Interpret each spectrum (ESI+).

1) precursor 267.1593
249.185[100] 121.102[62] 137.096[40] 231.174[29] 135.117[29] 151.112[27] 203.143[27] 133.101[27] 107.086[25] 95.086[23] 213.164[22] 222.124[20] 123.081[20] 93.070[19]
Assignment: Likely formula C15H22O4 ([M+H]+, ion C15H23O4+). Observed at 802 s.
Peak formulas, by exact mass: 203.143 = C14H19O+ (CH2O2 + H2O lost) | 151.112 = C10H15O+ | 137.096 = C9H13O+ | 135.117 = C10H15+ | 133.101 = C10H13+ | 123.081 = C8H11O+ | 121.102 = C9H13+ | 107.086 = C8H11+ | 95.086 = C7H11+ | 93.070 = C7H9+

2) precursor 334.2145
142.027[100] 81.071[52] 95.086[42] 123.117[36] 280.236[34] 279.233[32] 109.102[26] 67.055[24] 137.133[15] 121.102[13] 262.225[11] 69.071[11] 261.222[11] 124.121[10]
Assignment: Fragments with one fitting formula: 137.133 C10H17+, 123.117 C9H15+, 121.102 C9H13+, 109.102 C8H13+, 95.086 C7H11+, 81.071 C6H9+, 69.071 C5H9+, 67.055 C5H7+. Observed at 811 s.

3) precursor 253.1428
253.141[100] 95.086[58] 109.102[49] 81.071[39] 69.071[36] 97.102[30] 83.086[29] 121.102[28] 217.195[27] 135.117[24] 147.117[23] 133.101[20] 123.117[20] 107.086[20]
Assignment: Likely formula C12H22O4 ([M+Na]+, ion C12H22NaO4+). Observed at 811 s.
Peak formulas, by exact mass: 253.141 = precursor | 147.117 = C11H15+ | 135.117 = C10H15+ | 133.101 = C10H13+ | 123.117 = C9H15+ | 121.102 = C9H13+ | 109.102 = C8H13+ | 107.086 = C8H11+ | 97.102 = C7H13+ | 95.086 = C7H11+ | 83.086 = C6H11+ | 81.071 = C6H9+ | 69.071 = C5H9+

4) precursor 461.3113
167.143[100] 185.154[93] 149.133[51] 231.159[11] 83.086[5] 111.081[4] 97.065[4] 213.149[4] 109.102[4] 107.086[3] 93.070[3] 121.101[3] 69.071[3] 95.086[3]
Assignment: Tentative composition C24H45O8+. Observed at 812 s.
Peak formulas, by exact mass: 231.159 = C12H23O4+ | 185.154 = C11H21O2+ | 167.143 = C11H19O+ | 149.133 = C11H17+ | 111.081 = C7H11O+ | 83.086 = C6H11+

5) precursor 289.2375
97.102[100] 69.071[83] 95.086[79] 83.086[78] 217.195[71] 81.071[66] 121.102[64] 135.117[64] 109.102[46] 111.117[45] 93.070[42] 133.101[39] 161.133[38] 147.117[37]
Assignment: Likely formula C16H32O4 ([M+H]+, ion C16H33O4+). Likely class: Fatty Acyls. Observed at 812 s.
Possible structures for C16H32O4 [M+H]+ (probability): 10,16-dihydroxyhexadecanoic acid, O=C(O)CCCCCCCCC(O)CCCCCCO, p=0.13 | 9,16-dihydroxy-palmitic acid, O=C(O)CCCCCCCC(O)CCCCCCCO, p=0.05 | 11,16-dihydroxyhexadecanoic acid, O=C(O)CCCCCCCCCC(O)CCCCCO, p=0.03 | other, p=0.79
Peak formulas, by exact mass: 217.195 = C16H25+ (H8O4 lost) | 147.117 = C11H15+ | 135.117 = C10H15+ | 133.101 = C10H13+ | 121.102 = C9H13+ | 111.117 = C8H15+ | 109.102 = C8H13+ | 97.102 = C7H13+ | 95.086 = C7H11+ | 93.070 = C7H9+ | 83.086 = C6H11+ | 81.071 = C6H9+ | 69.071 = C5H9+

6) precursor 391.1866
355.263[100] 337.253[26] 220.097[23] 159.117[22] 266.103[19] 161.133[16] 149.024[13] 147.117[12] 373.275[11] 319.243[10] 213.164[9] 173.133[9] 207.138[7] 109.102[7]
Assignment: Fragments with one fitting formula: 173.133 C13H17+, 161.133 C12H17+, 159.117 C12H15+, 147.117 C11H15+, 109.102 C8H13+. Observed at 812 s.

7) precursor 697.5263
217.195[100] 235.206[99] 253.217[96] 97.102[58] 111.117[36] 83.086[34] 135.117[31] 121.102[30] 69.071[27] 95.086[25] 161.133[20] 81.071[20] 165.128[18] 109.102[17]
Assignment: Formula candidates: C40H73O9+ (score 0.85, explains 100%). Top candidate: [M+H]+ of C40H72O9. Under C40H73O9+: peaks explained: 253.217 C16H29O2+, 235.206 C16H27O+, 217.195 C16H25+, 165.128 C11H17O+, 161.133 C12H17+, 135.117 C10H15+, 121.102 C9H13+, 111.117 C8H15+, 109.102 C8H13+, 97.102 C7H13+, 95.086 C7H11+, 83.086 C6H11+, 81.071 C6H9+, 69.071 C5H9+. Observed at 813 s.

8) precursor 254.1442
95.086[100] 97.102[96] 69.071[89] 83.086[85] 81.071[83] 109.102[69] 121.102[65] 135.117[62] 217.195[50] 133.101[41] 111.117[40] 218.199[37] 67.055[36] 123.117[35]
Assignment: Tentative composition C12H22NaO4+. The selected precursor is its M+1 isotope peak. Observed at 814 s.

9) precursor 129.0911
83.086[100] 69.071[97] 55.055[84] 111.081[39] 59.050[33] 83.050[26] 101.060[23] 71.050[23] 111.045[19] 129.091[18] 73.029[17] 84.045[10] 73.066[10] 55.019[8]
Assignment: Likely formula C7H12O2 ([M+H]+, ion C7H13O2+). Observed at 816 s.
Peak formulas, by exact mass: 129.091 = precursor | 111.081 = C7H11O+ (H2O lost) | 101.060 = C5H9O2+ (C2H4 lost) | 83.086 = C6H11+ (CH2O2 lost) | 83.050 = C5H7O+ (C2H6O lost) | 73.066 = C4H9O+ (C3H4O lost) | 73.029 = C3H5O2+ (C4H8 lost) | 71.050 = C4H7O+ (C3H6O lost) | 69.071 = C5H9+ (C2H4O2 lost) | 59.050 = C3H7O+ (C4H6O lost) | 55.055 = C4H7+ (C3H6O2 lost) | 55.019 = C3H3O+ (C4H10O lost)

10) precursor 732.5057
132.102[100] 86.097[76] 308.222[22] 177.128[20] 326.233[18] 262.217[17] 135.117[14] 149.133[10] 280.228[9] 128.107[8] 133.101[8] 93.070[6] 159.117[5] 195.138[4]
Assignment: Formula candidates: C42H70NO9+ (score 0.71, explains 100%). Top candidate: [M+H]+ of C42H69NO9. Under C42H70NO9+: peaks explained: 326.233 C18H32NO4+, 308.222 C18H30NO3+, 280.228 C17H30NO2+, 262.217 C17H28NO+, 195.138 C12H19O2+, 177.128 C12H17O+, 159.117 C12H15+, 149.133 C11H17+, 135.117 C10H15+, 133.101 C10H13+, 132.102 C6H14NO2+, 128.107 C7H14NO+, 93.070 C7H9+, 86.097 C5H12N+. Observed at 821 s.

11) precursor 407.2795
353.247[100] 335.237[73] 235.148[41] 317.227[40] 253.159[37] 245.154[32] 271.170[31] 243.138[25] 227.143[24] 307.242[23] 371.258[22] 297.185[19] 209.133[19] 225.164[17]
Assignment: Likely 7-Ketodeoxycholic acid, CC(CCC(=O)O)C1CCC2C3C(=O)CC4CC(O)CCC4(C)C3CC(O)C12C or a close isomer (C24H38O5, [M+H]+). Likely class: Steroids and steroid derivatives. Observed at 821 s.
Possible structures for C24H38O5 [M+H]+ (probability): 7-Ketodeoxycholic acid, CC(CCC(=O)O)C1CCC2C3C(=O)CC4CC(O)CCC4(C)C3CC(O)C12C, p=0.34 | CC(CCC(=O)O)C1CC(=O)C2C3CCC4CC(O)CCC4(C)C3CC(O)C12C, p=0.09 | CC(CCC(=O)O)C1CCC2C3C(=O)CC4CC(O)CCC4(C)C3C(O)CC12C, p=0.04 | other, p=0.53
Peak formulas, by exact mass: 371.258 = C24H35O3+ (2 H2O lost) | 353.247 = C24H33O2+ (3 H2O lost) | 335.237 = C24H31O+ (H8O4 lost) | 317.227 = C24H29+ (H10O5 lost) | 307.242 = C23H31+ | 245.154 = C16H21O2+ | 209.133 = C16H17+

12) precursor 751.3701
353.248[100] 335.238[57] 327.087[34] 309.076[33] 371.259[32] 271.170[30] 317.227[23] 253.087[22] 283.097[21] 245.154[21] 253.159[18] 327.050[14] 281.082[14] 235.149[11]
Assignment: Formula candidates: C42H55O12+ (score 0.62, explains 100%). Top candidate: [M+H]+ of C42H54O12. Under C42H55O12+: fragments: 371.259 C24H35O3+, 353.248 C24H33O2+, 335.238 C24H31O+, 327.087 C18H15O6+, 327.050 C17H11O7+, 317.227 C24H29+, 309.076 C18H13O5+, 283.097 C17H15O4+, 281.082 C17H13O4+, 271.170 C18H23O2+, 253.159 C18H21O+, 253.087 C16H13O3+, 245.154 C16H21O2+, 235.149 C18H19+. Observed at 822 s.

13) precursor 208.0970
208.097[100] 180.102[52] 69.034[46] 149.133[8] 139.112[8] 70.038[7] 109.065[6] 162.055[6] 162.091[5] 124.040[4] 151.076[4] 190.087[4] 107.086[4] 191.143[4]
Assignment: Likely formula C11H13NO3 ([M+H]+, ion C11H14NO3+). Observed at 829 s.
Peak formulas, by exact mass: 208.097 = precursor | 190.087 = C11H12NO2+ (H2O lost) | 180.102 = C10H14NO2+ (CO lost) | 162.055 = C9H8NO2+ (C2H6O lost) | 151.076 = C9H11O2+ (C2H3NO lost) | 124.040 = C6H6NO2+ (C5H8O lost) | 109.065 = C7H9O+ (C4H5NO2 lost) | 107.086 = C8H11+ | 69.034 = C4H5O+

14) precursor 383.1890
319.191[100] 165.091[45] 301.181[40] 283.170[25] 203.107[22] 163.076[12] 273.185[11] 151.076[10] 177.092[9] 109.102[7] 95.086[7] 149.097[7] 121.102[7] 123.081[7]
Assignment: Formula candidates: C20H31O5S+ (score 0.83, explains 100%). Under C20H31O5S+: fragment formulas: 319.191 C19H27O4+, 301.181 C19H25O3+, 283.170 C19H23O2+, 273.185 C18H25O2+, 203.107 C13H15O2+, 177.092 C11H13O2+, 165.091 C10H13O2+, 163.076 C10H11O2+, 151.076 C9H11O2+, 149.097 C10H13O+, 123.081 C8H11O+, 121.102 C9H13+, 109.102 C8H13+, 95.086 C7H11+. Observed at 855 s.

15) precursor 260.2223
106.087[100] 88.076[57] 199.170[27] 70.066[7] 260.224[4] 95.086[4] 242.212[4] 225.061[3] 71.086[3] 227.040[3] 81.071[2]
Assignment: Likely N,N-bis(2-hydroxyethyl)decanamide, CCCCCCCCCC(=O)N(CCO)CCO (C14H29NO3, [M+H]+). Likely class: Fatty Acyls. Observed at 856 s.
Possible structures for C14H29NO3 [M+H]+ (probability): N,N-bis(2-hydroxyethyl)decanamide, CCCCCCCCCC(=O)N(CCO)CCO, p=0.77 | other, p=0.23
Peak formulas, by exact mass: 260.224 = precursor | 199.170 = C12H23O2+ (C2H7NO lost) | 106.087 = C4H12NO2+ (piece *N(CCO)CCO) | 88.076 = C4H10NO+ | 70.066 = C4H8N+

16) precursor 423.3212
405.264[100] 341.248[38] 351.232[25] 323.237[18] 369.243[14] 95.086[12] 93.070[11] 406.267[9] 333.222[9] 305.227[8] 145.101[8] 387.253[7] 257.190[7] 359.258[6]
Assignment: Fragments with one fitting formula: 145.101 C11H13+, 95.086 C7H11+, 93.070 C7H9+. Observed at 858 s.

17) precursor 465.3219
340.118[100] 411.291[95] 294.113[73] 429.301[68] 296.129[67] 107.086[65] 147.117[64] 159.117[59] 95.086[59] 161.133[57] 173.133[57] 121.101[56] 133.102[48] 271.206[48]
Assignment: Likely formula C27H44O6 ([M+H]+, ion C27H45O6+). Likely class: Steroids and steroid derivatives. Observed at 858 s.
Peak formulas, by exact mass: 429.301 = C27H41O4+ (2 H2O lost) | 411.291 = C27H39O3+ (3 H2O lost) | 271.206 = C19H27O+ | 173.133 = C13H17+ | 161.133 = C12H17+ | 159.117 = C12H15+ | 147.117 = C11H15+ | 133.102 = C10H13+ | 121.101 = C9H13+ | 107.086 = C8H11+ | 95.086 = C7H11+

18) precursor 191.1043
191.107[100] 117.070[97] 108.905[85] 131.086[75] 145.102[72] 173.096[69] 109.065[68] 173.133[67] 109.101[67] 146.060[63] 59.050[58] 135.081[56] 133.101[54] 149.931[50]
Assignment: Fragments with one fitting formula: 117.070 C9H9+, 109.101 C8H13+, 59.050 C3H7O+. Observed at 860 s.

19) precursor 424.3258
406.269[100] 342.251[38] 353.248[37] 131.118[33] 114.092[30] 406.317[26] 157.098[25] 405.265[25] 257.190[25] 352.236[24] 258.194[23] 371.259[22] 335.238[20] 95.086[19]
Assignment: Mass differences fit H2O to 406.317. Fragments with one fitting formula: 95.086 C7H11+. Observed at 860 s.

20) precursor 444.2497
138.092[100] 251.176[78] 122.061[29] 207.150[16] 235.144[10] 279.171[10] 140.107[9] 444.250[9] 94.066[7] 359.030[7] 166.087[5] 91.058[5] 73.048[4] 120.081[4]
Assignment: Formula candidates: C24H34N3O5+ (score 0.42, explains 89%). Fragments with one fitting formula: 122.061 C7H8NO+, 94.066 C6H8N+. Observed at 862 s.

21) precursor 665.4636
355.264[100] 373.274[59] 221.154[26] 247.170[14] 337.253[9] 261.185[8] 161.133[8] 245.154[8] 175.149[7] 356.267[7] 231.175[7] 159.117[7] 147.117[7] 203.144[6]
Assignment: Tentative composition C38H65O9+. Observed at 862 s.
Peak formulas, by exact mass: 373.274 = C24H37O3+ | 355.264 = C24H35O2+ | 337.253 = C24H33O+ | 261.185 = C17H25O2+ | 247.170 = C16H23O2+ | 245.154 = C16H21O2+ | 231.175 = C16H23O+ | 221.154 = C14H21O2+ | 203.144 = C14H19O+ | 175.149 = C13H19+ | 161.133 = C12H17+ | 159.117 = C12H15+ | 147.117 = C11H15+

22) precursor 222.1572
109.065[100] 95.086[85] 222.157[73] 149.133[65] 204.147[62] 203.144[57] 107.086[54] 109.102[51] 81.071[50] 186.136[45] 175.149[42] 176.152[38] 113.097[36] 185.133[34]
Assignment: The ion is C14H21O2+. The selected precursor is its M+1 isotope peak. Observed at 863 s.

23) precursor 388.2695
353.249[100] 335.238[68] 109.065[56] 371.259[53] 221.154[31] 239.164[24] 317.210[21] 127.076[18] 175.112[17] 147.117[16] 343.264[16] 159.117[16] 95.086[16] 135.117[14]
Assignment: Tentative composition C20H38NO6+. Observed at 865 s.

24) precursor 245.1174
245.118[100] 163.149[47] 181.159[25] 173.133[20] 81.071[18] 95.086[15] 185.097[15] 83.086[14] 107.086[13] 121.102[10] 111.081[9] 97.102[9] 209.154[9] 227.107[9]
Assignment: Tentative composition C15H17O3+. Observed at 866 s.
Peak formulas, by exact mass: 245.118 = precursor | 227.107 = C15H15O2+ (H2O lost) | 185.097 = C13H13O+ (C2H4O2 lost) | 173.133 = C13H17+ (C2O3 lost) | 121.102 = C9H13+ | 111.081 = C7H11O+ | 107.086 = C8H11+ | 97.102 = C7H13+ | 95.086 = C7H11+ | 83.086 = C6H11+ | 81.071 = C6H9+

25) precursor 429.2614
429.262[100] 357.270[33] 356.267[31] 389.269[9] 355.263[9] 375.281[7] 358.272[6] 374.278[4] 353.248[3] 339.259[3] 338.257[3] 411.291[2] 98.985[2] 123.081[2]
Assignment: Likely formula C24H38O5 ([M+Na]+, ion C24H38NaO5+). Observed at 868 s.

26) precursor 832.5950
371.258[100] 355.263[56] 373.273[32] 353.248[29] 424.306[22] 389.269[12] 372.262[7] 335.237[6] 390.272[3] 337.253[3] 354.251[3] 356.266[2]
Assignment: Tentative composition C48H82NO10+. Observed at 869 s.
Peak formulas, by exact mass: 424.306 = C24H42NO5+ | 389.269 = C24H37O4+ | 373.273 = C24H37O3+ | 371.258 = C24H35O3+ | 355.263 = C24H35O2+ | 353.248 = C24H33O2+ | 335.237 = C24H31O+

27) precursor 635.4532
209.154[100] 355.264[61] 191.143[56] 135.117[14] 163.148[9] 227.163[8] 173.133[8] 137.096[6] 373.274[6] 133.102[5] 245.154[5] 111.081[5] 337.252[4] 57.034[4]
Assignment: Tentative composition C37H63O8+. Observed at 869 s.
Peak formulas, by exact mass: 373.274 = C24H37O3+ | 355.264 = C24H35O2+ | 337.252 = C24H33O+ | 245.154 = C16H21O2+ | 209.154 = C13H21O2+ | 191.143 = C13H19O+ | 173.133 = C13H17+ | 163.148 = C12H19+ | 137.096 = C9H13O+ | 135.117 = C10H15+ | 133.102 = C10H13+ | 111.081 = C7H11O+

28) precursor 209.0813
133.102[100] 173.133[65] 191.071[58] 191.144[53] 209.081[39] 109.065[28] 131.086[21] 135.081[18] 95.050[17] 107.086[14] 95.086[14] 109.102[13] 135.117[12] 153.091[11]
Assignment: Likely formula C11H12O4 ([M+H]+, ion C11H13O4+). Observed at 888 s.
Peak formulas, by exact mass: 209.081 = precursor | 191.071 = C11H11O3+ (H2O lost) | 153.091 = C9H13O2+ (C2O2 lost) | 135.081 = C9H11O+ (C2H2O3 lost) | 131.086 = C10H11+ (CH2O4 lost) | 109.102 = C8H13+ (C3O4 lost) | 109.065 = C7H9O+ | 107.086 = C8H11+ | 95.086 = C7H11+ | 95.050 = C6H7O+

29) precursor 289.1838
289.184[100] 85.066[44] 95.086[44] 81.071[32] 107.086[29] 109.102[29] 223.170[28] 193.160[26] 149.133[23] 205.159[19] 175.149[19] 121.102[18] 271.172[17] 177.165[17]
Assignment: Formula candidates: C15H29O3S+ (score 0.68, explains 95%). Under C15H29O3S+: peaks explained: 223.170 C14H23O2+, 205.159 C14H21O+, 193.160 C13H21O+, 177.165 C13H21+, 175.149 C13H19+, 149.133 C11H17+, 121.102 C9H13+, 109.102 C8H13+, 107.086 C8H11+, 95.086 C7H11+, 85.066 C5H9O+, 81.071 C6H9+. Observed at 900 s.

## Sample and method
Source given for the study: C57BL/6
Acquired on: Q-Exactive
Study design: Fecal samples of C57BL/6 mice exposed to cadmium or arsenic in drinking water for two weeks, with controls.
Method: nanoLC Q-Exactive positive DDA
Study: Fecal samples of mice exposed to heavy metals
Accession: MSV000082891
